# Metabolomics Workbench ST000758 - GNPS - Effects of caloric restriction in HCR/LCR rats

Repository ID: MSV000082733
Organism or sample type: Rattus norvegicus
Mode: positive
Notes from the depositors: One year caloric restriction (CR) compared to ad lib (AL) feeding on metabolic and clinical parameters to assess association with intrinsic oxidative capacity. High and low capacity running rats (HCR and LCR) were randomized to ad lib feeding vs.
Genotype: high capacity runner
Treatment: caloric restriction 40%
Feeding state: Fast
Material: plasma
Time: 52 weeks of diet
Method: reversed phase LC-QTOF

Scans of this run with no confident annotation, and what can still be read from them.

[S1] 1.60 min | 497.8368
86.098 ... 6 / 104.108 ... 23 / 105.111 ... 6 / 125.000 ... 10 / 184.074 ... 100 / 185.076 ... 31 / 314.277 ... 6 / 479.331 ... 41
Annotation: By mass alone: 104.108 C5H14NO+, 86.098 C5H12N+.

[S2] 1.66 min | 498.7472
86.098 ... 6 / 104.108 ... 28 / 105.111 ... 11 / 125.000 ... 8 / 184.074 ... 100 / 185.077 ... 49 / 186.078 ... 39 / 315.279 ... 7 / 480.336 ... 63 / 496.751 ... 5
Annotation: By mass alone: 104.108 C5H14NO+, 86.098 C5H12N+.

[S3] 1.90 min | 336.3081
89.061 ... 24 / 133.087 ... 11 / 151.097 ... 100 C6H15O4+ (C12H27N lost) / 319.286 ... 51 C18H39O4+ (NH3 lost)
Annotation: Tentatively Triethylene Glycol Monododecyl Ether, CCCCCCCCCCCCOCCOCCOCCO or a related isomer (C18H38O4, [M+NH4]+). Likely class: Organooxygen compounds.
Chance of each structure for C18H38O4 [M+NH4]+: Triethylene Glycol Monododecyl Ether, CCCCCCCCCCCCOCCOCCOCCO: 70% | 2-[2-[2-(10-methylundecoxy)ethoxy]ethoxy]ethanol, CC(C)CCCCCCCCCOCCOCCOCCO: 6% | 2-[2-[2-(3-methylundecoxy)ethoxy]ethoxy]ethanol, CCCCCCCCC(C)CCOCCOCCOCCO: 5% | 2-[2-[2-(9-methylundecoxy)ethoxy]ethoxy]ethanol, CCC(C)CCCCCCCCOCCOCCOCCO: 4% | 2-[2-[2-(5-methylundecoxy)ethoxy]ethoxy]ethanol, CCCCCCC(C)CCCCOCCOCCOCCO: 3% | something else: 12%

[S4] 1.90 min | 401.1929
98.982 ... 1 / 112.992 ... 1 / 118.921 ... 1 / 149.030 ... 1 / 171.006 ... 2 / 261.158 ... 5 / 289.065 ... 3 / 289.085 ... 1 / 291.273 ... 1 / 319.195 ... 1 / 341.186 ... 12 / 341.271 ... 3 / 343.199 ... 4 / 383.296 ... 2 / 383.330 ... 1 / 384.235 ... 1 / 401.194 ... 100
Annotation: Tentative composition C21H30NaO6+. A better scan would help confirm this.

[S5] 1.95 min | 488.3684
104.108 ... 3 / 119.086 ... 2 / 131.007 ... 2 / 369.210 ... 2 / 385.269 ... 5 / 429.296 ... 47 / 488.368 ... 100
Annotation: Candidate ion formulas, none certain: C25H50N3O6+, score 0.53. If C25H50N3O6+: main product ions: 429.296 C22H41N2O6+, 385.269 C20H37N2O5+, 119.086 C9H11+, 104.108 C5H14NO+. Precursor loses C3H9N to 429.296.

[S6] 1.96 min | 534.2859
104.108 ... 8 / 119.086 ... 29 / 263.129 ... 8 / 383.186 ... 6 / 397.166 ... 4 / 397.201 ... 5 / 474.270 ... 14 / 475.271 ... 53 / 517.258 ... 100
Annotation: By mass alone: 119.086 C9H11+, 104.108 C5H14NO+.

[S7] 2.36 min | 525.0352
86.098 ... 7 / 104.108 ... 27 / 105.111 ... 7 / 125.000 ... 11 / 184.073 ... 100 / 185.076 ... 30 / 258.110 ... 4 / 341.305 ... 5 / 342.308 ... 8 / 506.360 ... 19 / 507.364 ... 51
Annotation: By mass alone: 104.108 C5H14NO+, 86.098 C5H12N+.

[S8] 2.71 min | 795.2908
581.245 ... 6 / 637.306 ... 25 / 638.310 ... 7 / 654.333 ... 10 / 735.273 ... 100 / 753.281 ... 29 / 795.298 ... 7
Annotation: Precursor loses C2H2O to 753.281, C2H4O2 to 735.273.

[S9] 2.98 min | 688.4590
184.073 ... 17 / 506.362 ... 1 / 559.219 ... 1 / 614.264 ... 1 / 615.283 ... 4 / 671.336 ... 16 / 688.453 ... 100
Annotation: Tentative composition C36H67NO9P+. A better scan would help confirm this.

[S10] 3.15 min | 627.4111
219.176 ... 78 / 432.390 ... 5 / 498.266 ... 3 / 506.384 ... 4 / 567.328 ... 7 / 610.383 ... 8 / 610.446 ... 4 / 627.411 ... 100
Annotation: Candidate ion formulas, none certain: C35H55N4O6+, score 0.41.

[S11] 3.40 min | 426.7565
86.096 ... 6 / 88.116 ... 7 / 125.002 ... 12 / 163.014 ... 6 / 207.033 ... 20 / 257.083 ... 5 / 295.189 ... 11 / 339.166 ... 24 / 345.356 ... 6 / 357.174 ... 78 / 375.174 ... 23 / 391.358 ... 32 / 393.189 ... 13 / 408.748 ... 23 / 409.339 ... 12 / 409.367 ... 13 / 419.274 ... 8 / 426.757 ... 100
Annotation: Precursor loses H2O to 408.748. By mass alone: 86.096 C5H12N+.

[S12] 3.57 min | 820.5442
184.073 ... 13 / 430.248 ... 2 C23H38NNaO3P+ / 637.479 ... 5 / 761.476 ... 6 C41H71NaO9P+ (C3H9N lost) / 784.577 ... 2 / 802.540 ... 47 C44H78NNaO8P+ (H2O lost) / 820.551 ... 100 C44H80NNaO9P+ (precursor)
Annotation: Probably PC 36:4;O, C44H80NO9P, as [M+Na]+. Another ion of the same compound would help confirm this.

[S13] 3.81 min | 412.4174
123.117 ... 4 C9H15+ / 356.225 ... 9 / 377.339 ... 5 / 395.389 ... 100 C26H51O2+ (NH3 lost) / 412.414 ... 14 C26H54NO2+ (precursor)
Annotation: Tentative composition C26H54NO2+. A better scan would help confirm this.

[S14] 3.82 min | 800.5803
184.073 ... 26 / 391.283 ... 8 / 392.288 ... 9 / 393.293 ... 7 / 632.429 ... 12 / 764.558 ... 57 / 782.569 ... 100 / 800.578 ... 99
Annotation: Precursor loses H2O to 782.569, 2 H2O to 764.558.

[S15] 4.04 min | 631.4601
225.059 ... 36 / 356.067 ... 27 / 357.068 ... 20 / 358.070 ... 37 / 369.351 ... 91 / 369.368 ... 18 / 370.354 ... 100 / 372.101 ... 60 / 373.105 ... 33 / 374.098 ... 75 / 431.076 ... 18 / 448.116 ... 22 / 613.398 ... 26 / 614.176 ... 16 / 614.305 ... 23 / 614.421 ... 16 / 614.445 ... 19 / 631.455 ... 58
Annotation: Tentative composition C38H63O7+. Another ion of the same compound would help confirm this. Some main peaks are unassigned, so the spectrum may be mixed.

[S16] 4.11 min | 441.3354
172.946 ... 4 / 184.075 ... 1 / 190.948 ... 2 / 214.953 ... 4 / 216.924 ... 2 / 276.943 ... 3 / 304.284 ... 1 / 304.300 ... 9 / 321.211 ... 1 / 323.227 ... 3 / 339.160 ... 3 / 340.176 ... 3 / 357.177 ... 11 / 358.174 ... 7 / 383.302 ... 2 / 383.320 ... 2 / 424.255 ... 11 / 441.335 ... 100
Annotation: Tentative composition C27H46NaO3+. Another ion of the same compound would help confirm this.

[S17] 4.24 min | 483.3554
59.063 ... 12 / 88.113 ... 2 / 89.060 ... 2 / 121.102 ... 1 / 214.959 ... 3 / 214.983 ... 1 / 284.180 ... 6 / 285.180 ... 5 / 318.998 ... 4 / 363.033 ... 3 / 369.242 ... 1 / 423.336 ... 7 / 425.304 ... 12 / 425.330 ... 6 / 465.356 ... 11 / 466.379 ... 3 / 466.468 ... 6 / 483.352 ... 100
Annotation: Precursor loses C2H4O2 to 423.336. By mass alone: 121.102 C9H13+, 89.060 C4H9O2+, 88.113 C5H14N+.

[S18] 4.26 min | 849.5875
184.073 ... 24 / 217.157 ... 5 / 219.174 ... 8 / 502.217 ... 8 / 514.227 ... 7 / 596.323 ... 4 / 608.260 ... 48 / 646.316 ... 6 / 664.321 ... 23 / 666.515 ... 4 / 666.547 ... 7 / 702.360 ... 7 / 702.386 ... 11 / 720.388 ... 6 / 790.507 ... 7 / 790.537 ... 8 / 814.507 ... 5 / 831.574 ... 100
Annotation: A weak lead: PC 40:7;O, C48H82NO9P, [M+H]+. The selected precursor is its M+1 isotope peak.

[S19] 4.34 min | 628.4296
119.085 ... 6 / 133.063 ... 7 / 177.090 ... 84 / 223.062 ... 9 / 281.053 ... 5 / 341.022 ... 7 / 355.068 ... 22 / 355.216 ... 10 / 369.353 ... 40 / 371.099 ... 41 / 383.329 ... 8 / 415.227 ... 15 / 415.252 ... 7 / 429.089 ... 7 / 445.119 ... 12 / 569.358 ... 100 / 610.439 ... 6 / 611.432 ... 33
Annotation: Precursor loses C3H9N to 569.358.

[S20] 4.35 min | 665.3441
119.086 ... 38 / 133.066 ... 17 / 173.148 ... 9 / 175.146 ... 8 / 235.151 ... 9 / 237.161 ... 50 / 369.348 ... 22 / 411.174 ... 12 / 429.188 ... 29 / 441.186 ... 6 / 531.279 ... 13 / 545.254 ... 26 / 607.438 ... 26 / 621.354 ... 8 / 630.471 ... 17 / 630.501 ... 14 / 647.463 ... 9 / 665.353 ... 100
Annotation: Precursor loses CO2 to 621.354. By mass alone: 119.086 C9H11+.

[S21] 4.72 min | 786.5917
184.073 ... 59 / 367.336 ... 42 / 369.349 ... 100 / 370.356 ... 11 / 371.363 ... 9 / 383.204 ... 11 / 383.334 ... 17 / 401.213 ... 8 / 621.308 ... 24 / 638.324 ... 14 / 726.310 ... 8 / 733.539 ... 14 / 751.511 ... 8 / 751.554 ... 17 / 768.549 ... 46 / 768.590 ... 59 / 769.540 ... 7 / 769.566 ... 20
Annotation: Precursor loses NH3 to 769.566, H2O + NH3 to 751.554.

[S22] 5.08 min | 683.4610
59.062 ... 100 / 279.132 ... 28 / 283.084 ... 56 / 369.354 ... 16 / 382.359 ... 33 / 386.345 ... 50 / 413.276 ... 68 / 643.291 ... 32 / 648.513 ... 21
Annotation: Tentative composition C36H69NaO8P+. Another ion of the same compound would help confirm this.

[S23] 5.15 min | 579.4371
133.101 ... 8 C10H13+ / 147.115 ... 10 / 203.181 ... 10 C15H23+ / 367.336 ... 18 C27H43+ / 369.351 ... 100 C27H45+ / 369.372 ... 9 C24H49O2+ / 430.370 ... 15 / 462.399 ... 5 / 538.385 ... 6 / 538.405 ... 22 C35H54O4+• / 562.402 ... 28 / 579.435 ... 51 C38H59O4+ (precursor)
Annotation: Tentative composition C38H59O4+. A better scan would help confirm this.

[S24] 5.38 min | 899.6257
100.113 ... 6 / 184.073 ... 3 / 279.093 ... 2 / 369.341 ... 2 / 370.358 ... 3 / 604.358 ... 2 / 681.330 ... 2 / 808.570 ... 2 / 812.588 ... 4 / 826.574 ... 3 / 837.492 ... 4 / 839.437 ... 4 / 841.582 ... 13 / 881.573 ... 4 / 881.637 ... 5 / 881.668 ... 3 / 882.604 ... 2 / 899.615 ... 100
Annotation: Precursor loses NH3 to 882.604, C3H9NO2 to 808.570. By mass alone: 100.113 C6H14N+.

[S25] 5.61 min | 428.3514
57.073 ... 6 / 164.070 ... 8 C9H10NO2+ / 185.115 ... 8 / 186.120 ... 5 / 187.076 ... 100 C12H11O2+ / 243.139 ... 73 C16H19O2+ (C12H27N lost) / 299.202 ... 72 C20H27O2+ (C8H19N lost) / 355.264 ... 31 C24H35O2+ (C4H11N lost) / 428.352 ... 81 C28H46NO2+ (precursor)
Annotation: Tentative composition C28H46NO2+.
